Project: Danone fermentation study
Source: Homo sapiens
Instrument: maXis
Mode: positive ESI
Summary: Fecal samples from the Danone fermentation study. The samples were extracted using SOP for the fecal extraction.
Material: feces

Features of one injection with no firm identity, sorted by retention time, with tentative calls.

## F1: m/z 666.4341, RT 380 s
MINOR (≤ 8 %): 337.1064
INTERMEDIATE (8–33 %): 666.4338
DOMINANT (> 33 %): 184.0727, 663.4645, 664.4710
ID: The ion is C33H65NO10P+. This scan alone may not settle the call. Some main peaks are unassigned, so the spectrum may be mixed.

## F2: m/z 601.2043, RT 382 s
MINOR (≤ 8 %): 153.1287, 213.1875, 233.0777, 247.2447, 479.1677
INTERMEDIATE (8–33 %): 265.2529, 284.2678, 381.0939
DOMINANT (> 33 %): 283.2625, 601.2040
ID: Tentative composition C32H34NaO10+. This scan alone may not settle the call.

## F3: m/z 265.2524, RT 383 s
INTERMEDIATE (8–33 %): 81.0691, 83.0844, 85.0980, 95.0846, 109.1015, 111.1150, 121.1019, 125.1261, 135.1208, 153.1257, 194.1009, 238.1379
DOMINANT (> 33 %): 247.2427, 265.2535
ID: Likely formula C18H34O2 ([M+H-H2O]+, ion C18H33O+).
Fragment ions: m/z 81.0691 C6H9+; m/z 83.0844 C6H11+; m/z 95.0846 C7H11+; m/z 109.1015 C8H13+; m/z 247.2427 C18H31+ (loss of H2O); m/z 265.2535 C18H33O+ precursor

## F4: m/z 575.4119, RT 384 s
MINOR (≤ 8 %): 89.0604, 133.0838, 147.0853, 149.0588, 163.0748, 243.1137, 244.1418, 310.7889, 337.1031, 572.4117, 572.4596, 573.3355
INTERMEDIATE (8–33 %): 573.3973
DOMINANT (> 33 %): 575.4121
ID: The ion is C29H60NaO9+. Another ion of the same compound would help confirm this.

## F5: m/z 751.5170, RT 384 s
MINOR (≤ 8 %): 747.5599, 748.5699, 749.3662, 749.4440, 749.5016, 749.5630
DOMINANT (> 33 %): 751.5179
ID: Tentative composition C37H76NaO13+. Another ion of the same compound would help confirm this.

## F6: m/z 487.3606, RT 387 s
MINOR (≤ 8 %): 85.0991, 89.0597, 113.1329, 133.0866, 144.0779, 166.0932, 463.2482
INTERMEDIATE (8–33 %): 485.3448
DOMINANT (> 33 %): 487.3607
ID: Tentative composition C25H52NaO7+. Another ion of the same compound would help confirm this.

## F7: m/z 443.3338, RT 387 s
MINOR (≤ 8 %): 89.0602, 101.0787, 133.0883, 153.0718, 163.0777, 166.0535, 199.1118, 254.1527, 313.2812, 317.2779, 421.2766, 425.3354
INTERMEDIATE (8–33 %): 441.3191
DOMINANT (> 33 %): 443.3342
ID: Tentative composition C23H48NaO6+. Another ion of the same compound would help confirm this.

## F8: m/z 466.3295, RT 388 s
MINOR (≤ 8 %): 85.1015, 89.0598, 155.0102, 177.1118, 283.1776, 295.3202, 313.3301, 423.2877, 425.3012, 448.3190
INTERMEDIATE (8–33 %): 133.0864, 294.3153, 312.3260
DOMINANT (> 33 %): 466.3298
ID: Likely formula C23H48NO6P ([M+H]+, ion C23H49NO6P+). Class: Glycerophospholipids.
Fragment ions: m/z 85.1015 C6H13+; m/z 155.0102 C3H8O5P+; m/z 294.3153 C20H40N+; m/z 312.3260 C20H42NO+; m/z 423.2877 C21H44O6P+ (loss of C2H5N); m/z 425.3012 C21H46O6P+ (loss of C2H3N); m/z 448.3190 C23H47NO5P+ (loss of H2O); m/z 466.3298 C23H49NO6P+ precursor

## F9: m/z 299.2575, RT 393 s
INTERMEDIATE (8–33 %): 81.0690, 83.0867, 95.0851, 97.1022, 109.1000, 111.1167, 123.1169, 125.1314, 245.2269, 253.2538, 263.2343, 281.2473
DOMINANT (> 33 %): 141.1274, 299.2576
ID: Likely formula C18H34O3 ([M+H]+, ion C18H35O3+).
Fragment ions: m/z 81.0690 C6H9+; m/z 95.0851 C7H11+; m/z 109.1000 C8H13+; m/z 111.1167 C8H15+; m/z 123.1169 C9H15+; m/z 125.1314 C9H17+; m/z 141.1274 C9H17O+; m/z 245.2269 C18H29+ (loss of 3 H2O); m/z 281.2473 C18H33O2+ (loss of H2O); m/z 299.2576 C18H35O3+ precursor
Possible structures for C18H34O3 [M+H]+ (probability): 10-Oxooctadecanoic acid, CCCCCCCCC(=O)CCCCCCCCC(=O)O: 0.26; FA 18:1+1O, CCCCCCCCC1OC1CCCCCCCC(=O)O: 0.05; none of these: 0.69

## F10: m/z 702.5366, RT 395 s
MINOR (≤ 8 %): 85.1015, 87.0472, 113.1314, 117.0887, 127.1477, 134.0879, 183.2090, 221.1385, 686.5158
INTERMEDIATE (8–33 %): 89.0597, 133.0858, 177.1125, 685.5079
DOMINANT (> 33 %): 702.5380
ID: Tentatively CCCCCCCCCCCCCOCCOCCOCCOCCOCCOCCOCCOCCOCCOCCOCCO or a related isomer (C35H72O12, [M+NH4]+). Class: Organooxygen compounds.
Fragment ions: m/z 85.1015 C6H13+; m/z 89.0597 C4H9O2+; m/z 113.1314 C8H17+; m/z 127.1477 C9H19+; m/z 133.0858 C6H13O3+; m/z 177.1125 C8H17O4+; m/z 221.1385 C10H21O5+; m/z 685.5079 C35H73O12+ (loss of NH3); m/z 702.5380 C35H76NO12+ precursor
Possible structures for C35H72O12 [M+NH4]+ (probability): CCCCCCCCCCCCCOCCOCCOCCOCCOCCOCCOCCOCCOCCOCCOCCO: 0.41; CC(C)CCCCCCCCCCOCCOCCOCCOCCOCCOCCOCCOCCOCCOCCOCCO: 0.07; none of these: 0.52

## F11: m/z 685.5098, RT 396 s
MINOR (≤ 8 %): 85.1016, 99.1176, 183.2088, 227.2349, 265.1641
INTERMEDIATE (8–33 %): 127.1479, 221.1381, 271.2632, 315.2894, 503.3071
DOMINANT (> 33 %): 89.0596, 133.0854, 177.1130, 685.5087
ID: Tentatively CCCCCCCCCCCCCOCCOCCOCCOCCOCCOCCOCCOCCOCCOCCOCCO or a related isomer (C35H72O12, [M+H]+). Class: Organooxygen compounds.
Fragment ions: m/z 85.1016 C6H13+; m/z 89.0596 C4H9O2+; m/z 127.1479 C9H19+; m/z 133.0854 C6H13O3+; m/z 221.1381 C10H21O5+; m/z 265.1641 C12H25O6+; m/z 271.2632 C17H35O2+; m/z 315.2894 C19H39O3+; m/z 503.3071 C22H47O12+; m/z 685.5087 C35H73O12+ precursor
Possible structures for C35H72O12 [M+H]+ (probability): CCCCCCCCCCCCCOCCOCCOCCOCCOCCOCCOCCOCCOCCOCCOCCO: 0.37; CC(C)CCCCCCCCCCOCCOCCOCCOCCOCCOCCOCCOCCOCCOCCOCCO: 0.04; none of these: 0.59

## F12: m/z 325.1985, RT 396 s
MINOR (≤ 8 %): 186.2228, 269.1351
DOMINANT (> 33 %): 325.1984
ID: The ion is C16H30NaO5+. Another ion of the same compound would help confirm this.

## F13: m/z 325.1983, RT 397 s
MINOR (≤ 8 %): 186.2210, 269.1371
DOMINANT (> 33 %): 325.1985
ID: The ion is C16H30NaO5+. Another ion of the same compound would help confirm this.

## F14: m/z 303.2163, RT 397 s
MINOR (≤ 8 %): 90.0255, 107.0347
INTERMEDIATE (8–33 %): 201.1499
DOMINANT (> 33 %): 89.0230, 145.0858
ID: Likely formula C16H30O5 ([M+H]+, ion C16H31O5+). This scan alone may not settle the call.
Fragment ions: m/z 89.0230 C3H5O3+; m/z 145.0858 C7H13O3+
Possible structures for C16H30O5 [M+H]+ (probability): dibutyl 2-butoxybutanedioate, CCCCOC(=O)CC(OCCCC)C(=O)OCCCC: 0.45; bis(2-methylpropyl) 2-(2-methylpropoxy)butanedioate, CC(C)COC(=O)CC(OCC(C)C)C(=O)OCC(C)C: 0.13; none of these: 0.42

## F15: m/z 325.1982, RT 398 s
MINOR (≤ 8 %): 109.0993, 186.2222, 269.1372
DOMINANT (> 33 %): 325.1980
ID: The ion is C16H30NaO5+. Another ion of the same compound would help confirm this.

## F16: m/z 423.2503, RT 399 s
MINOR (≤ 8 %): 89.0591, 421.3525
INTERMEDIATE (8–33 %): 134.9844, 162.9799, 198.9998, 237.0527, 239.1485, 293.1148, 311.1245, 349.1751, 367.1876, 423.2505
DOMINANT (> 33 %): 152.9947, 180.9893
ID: [M+H]+ of C20H39O7P, probably dibutyl 2-dibutoxyphosphorylbutanedioate, CCCCOC(=O)CC(C(=O)OCCCC)P(=O)(OCCCC)OCCCC.
Fragment ions: m/z 89.0591 C4H9O2+; m/z 134.9844 C3H4O4P+; m/z 152.9947 C3H6O5P+; m/z 180.9893 C4H6O6P+; m/z 198.9998 C4H8O7P+; m/z 237.0527 C8H14O6P+; m/z 293.1148 C12H22O6P+; m/z 311.1245 C12H24O7P+; m/z 349.1751 C16H30O6P+ (loss of C4H10O); m/z 367.1876 C16H32O7P+ (loss of C4H8); m/z 423.2505 C20H40O7P+ precursor
Possible structures for C20H39O7P [M+H]+ (probability): dibutyl 2-dibutoxyphosphorylbutanedioate, CCCCOC(=O)CC(C(=O)OCCCC)P(=O)(OCCCC)OCCCC: 0.76; none of these: 0.24

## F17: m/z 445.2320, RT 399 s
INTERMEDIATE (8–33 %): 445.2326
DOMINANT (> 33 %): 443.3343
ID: The ion is C20H39NaO7P+. Another ion of the same compound would help confirm this. Some main peaks are unassigned, so the spectrum may be mixed.

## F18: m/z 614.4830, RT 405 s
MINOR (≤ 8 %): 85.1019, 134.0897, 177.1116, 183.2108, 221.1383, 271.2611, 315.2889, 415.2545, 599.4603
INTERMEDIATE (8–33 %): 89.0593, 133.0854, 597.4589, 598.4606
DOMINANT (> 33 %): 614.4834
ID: Tentatively CCCCCCCCCCCCCOCCOCCOCCOCCOCCOCCOCCOCCOCCO or a related isomer (C31H64O10, [M+NH4]+).
Fragment ions: m/z 85.1019 C6H13+; m/z 89.0593 C4H9O2+; m/z 133.0854 C6H13O3+; m/z 177.1116 C8H17O4+; m/z 183.2108 C13H27+; m/z 221.1383 C10H21O5+; m/z 271.2611 C17H35O2+; m/z 315.2889 C19H39O3+; m/z 415.2545 C18H39O10+; m/z 597.4589 C31H65O10+ (loss of NH3); m/z 614.4834 C31H68NO10+ precursor
Possible structures for C31H64O10 [M+NH4]+ (probability): CCCCCCCCCCCCCOCCOCCOCCOCCOCCOCCOCCOCCOCCO: 0.37; CC(C)CCCCCCCCCCOCCOCCOCCOCCOCCOCCOCCOCCOCCO: 0.06; CCCCCCCCCCC(C)COCCOCCOCCOCCOCCOCCOCCOCCOCCO: 0.04; none of these: 0.53

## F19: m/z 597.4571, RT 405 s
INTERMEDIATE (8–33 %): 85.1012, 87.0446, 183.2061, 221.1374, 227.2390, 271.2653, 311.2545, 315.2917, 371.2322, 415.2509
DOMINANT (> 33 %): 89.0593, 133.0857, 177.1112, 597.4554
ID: Likely formula C31H64O10 ([M+H]+, ion C31H65O10+). Class: Organooxygen compounds.
Fragment ions: m/z 85.1012 C6H13+; m/z 87.0446 C4H7O2+; m/z 89.0593 C4H9O2+; m/z 133.0857 C6H13O3+; m/z 177.1112 C8H17O4+; m/z 221.1374 C10H21O5+; m/z 415.2509 C18H39O10+; m/z 597.4554 C31H65O10+ precursor
Possible structures for C31H64O10 [M+H]+ (probability): CCCCCCCCCCCCCOCCOCCOCCOCCOCCOCCOCCOCCOCCO: 0.35; CCCCCCCCCCC(C)COCCOCCOCCOCCOCCOCCOCCOCCOCCO: 0.04; CC(C)CCCCCCCCCCOCCOCCOCCOCCOCCOCCOCCOCCOCCO: 0.04; CCCCCCCC(CCCCC)OCCOCCOCCOCCOCCOCCOCCOCCOCCO: 0.03; none of these: 0.54

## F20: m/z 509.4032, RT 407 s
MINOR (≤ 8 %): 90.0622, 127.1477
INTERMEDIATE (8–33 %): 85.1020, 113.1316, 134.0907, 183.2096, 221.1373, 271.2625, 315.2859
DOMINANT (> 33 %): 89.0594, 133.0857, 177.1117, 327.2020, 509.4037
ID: Likely formula C27H56O8 ([M+H]+, ion C27H57O8+).
Fragment ions: m/z 113.1316 C8H17+; m/z 127.1477 C9H19+; m/z 183.2096 C13H27+; m/z 271.2625 C17H35O2+; m/z 327.2020 C14H31O8+; m/z 509.4037 C27H57O8+ precursor
Possible structures for C27H56O8 [M+H]+ (probability): CCCCCCCCCCCCCOCCOCCOCCOCCOCCOCCOCCO: 0.27; CC(C)CCCCCCCCCCOCCOCCOCCOCCOCCOCCOCCO: 0.11; none of these: 0.62

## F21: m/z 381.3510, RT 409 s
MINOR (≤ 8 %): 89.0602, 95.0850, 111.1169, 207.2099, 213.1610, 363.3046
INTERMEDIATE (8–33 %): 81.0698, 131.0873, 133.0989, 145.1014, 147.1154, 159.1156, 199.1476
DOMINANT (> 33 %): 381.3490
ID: Tentative composition C28H45+. This scan alone may not settle the call.

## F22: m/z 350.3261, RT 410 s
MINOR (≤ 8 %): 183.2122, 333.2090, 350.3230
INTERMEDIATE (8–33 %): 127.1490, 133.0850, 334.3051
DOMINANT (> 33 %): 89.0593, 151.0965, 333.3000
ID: Likely formula C19H40O4 ([M+NH4]+, ion C19H44NO4+). This scan alone may not settle the call.
Fragment ions: m/z 151.0965 C6H15O4+; m/z 333.3000 C19H41O4+ (loss of NH3); m/z 350.3230 C19H44NO4+ precursor
Possible structures for C19H40O4 [M+NH4]+ (probability): 2-[2-(2-tridecoxyethoxy)ethoxy]ethanol, CCCCCCCCCCCCCOCCOCCOCCO: 0.45; 2-[2-[2-(11-methyldodecoxy)ethoxy]ethoxy]ethanol, CC(C)CCCCCCCCCCOCCOCCOCCO: 0.07; none of these: 0.48

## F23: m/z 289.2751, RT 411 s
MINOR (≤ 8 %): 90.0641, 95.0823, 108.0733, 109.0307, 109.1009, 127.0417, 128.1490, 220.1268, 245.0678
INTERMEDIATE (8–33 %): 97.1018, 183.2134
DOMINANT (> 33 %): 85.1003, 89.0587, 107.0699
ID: Likely formula C17H36O3 ([M+H]+, ion C17H37O3+). This scan alone may not settle the call.
Fragment ions: m/z 85.1003 C6H13+; m/z 97.1018 C7H13+; m/z 107.0699 C4H11O3+; m/z 109.1009 C8H13+

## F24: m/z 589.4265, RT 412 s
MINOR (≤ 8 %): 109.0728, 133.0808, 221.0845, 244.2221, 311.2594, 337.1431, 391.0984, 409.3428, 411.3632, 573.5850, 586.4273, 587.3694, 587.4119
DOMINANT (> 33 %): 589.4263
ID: Tentative composition C39H57O4+. This scan alone may not settle the call.

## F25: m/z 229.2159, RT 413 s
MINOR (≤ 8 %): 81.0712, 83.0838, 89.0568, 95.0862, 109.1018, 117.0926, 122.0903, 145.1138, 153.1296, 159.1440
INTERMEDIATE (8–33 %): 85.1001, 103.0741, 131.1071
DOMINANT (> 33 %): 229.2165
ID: The ion is C14H29O2+.

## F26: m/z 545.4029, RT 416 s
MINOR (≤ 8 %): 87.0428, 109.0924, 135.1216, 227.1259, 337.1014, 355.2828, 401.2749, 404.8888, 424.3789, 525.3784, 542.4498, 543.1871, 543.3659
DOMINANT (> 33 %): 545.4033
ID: Tentative composition C28H58NaO8+. Another ion of the same compound would help confirm this.

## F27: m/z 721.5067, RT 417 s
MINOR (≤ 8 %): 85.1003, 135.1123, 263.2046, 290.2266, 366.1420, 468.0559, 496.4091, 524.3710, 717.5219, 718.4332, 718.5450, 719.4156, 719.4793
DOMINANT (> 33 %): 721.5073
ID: Tentative composition C36H74NaO12+. Another ion of the same compound would help confirm this.

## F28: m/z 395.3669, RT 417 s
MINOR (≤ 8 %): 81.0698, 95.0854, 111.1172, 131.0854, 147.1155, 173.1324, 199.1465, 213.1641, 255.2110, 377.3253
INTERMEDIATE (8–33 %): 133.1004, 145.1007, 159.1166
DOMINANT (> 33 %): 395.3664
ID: Tentative composition C29H47+. Class: Steroids and steroid derivatives.
Fragment ions: m/z 81.0698 C6H9+; m/z 95.0854 C7H11+; m/z 111.1172 C8H15+; m/z 131.0854 C10H11+; m/z 133.1004 C10H13+; m/z 145.1007 C11H13+; m/z 147.1155 C11H15+; m/z 159.1166 C12H15+; m/z 173.1324 C13H17+; m/z 199.1465 C15H19+; m/z 213.1641 C16H21+; m/z 255.2110 C19H27+; m/z 395.3664 C29H47+ precursor
Possible structures (probability): Ikshusterol, CCC(CCC(C)C1CCC2C3C(O)C=C4CC(O)CCC4(C)C3CCC12C)C(C)C as [M+H-2H2O]+: 0.19; Stigmast-4-ene-3,6-diol, CCC(CCC(C)C1CCC2C3CC(O)C4=CC(O)CCC4(C)C3CCC12C)C(C)C as [M+H-2H2O]+: 0.04; CCC(CCC(C)C1CCC2C3C=CC4=CC=CCC4(C)C3CCC12C)C(C)C as [M+H]+: 0.04; none of these: 0.73

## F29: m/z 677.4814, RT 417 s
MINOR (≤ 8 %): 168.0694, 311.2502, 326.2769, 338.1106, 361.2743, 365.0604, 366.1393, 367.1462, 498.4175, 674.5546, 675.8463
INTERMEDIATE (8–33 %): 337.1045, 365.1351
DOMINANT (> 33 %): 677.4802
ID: Tentative composition C34H70NaO11+. Another ion of the same compound would help confirm this.
